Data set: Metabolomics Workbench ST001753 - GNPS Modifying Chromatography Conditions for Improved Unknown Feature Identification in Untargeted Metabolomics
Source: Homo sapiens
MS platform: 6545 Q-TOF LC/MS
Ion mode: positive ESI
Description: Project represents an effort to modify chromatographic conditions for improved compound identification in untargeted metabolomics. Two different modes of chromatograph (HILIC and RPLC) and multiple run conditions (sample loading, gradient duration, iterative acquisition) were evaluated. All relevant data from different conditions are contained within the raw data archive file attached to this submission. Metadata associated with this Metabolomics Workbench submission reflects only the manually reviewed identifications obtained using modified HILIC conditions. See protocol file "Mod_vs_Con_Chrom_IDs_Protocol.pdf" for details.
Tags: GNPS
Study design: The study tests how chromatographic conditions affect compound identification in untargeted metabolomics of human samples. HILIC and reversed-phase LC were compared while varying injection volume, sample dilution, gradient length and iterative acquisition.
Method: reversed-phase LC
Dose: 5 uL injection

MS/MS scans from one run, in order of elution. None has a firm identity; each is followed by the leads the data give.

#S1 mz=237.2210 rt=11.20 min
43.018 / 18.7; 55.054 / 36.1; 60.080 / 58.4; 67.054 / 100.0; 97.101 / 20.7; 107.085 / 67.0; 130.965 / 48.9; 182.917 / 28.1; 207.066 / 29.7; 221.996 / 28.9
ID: Likely formula C16H28O ([M+H]+, ion C16H29O+).
Peak assignments: 43.018 C2H3O+ | 55.054 C4H7+ | 67.054 C5H7+ | 97.101 C7H13+ | 107.085 C8H11+

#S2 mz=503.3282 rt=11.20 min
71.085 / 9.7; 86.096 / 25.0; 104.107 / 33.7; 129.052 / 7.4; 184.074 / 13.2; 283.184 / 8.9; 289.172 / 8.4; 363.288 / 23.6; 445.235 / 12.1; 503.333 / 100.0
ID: By mass alone: 104.107 C5H14NO+, 86.096 C5H12N+, 71.085 C5H11+.

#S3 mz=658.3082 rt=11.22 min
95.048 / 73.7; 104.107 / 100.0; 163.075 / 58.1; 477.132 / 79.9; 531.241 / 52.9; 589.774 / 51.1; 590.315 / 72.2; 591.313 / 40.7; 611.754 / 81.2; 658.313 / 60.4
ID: By mass alone: 104.107 C5H14NO+.

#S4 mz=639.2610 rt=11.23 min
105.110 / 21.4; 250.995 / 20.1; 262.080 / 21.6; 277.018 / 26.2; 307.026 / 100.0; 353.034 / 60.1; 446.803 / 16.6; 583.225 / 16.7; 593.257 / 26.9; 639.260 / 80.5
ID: Losses from the precursor: CH2O2 to 593.257.

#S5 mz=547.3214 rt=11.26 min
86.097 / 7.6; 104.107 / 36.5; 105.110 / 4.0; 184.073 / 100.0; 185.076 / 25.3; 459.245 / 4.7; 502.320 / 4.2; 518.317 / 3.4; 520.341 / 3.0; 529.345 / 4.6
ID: By mass alone: 104.107 C5H14NO+, 86.097 C5H12N+.

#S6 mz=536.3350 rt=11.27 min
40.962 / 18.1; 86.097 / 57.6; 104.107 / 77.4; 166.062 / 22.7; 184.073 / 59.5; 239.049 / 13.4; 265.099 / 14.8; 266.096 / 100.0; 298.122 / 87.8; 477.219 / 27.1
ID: Likely formula C26H50NO8P ([M+H]+, ion C26H51NO8P+).

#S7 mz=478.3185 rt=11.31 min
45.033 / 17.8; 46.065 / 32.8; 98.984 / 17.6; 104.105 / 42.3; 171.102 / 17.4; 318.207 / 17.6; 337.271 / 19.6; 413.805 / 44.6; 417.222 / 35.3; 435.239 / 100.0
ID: By mass alone: 46.065 C2H8N+, 45.033 C2H5O+.

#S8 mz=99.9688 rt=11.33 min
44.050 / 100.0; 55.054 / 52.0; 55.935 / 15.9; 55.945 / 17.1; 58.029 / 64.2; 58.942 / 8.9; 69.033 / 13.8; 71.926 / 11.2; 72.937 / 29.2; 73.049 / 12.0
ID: No annotation.
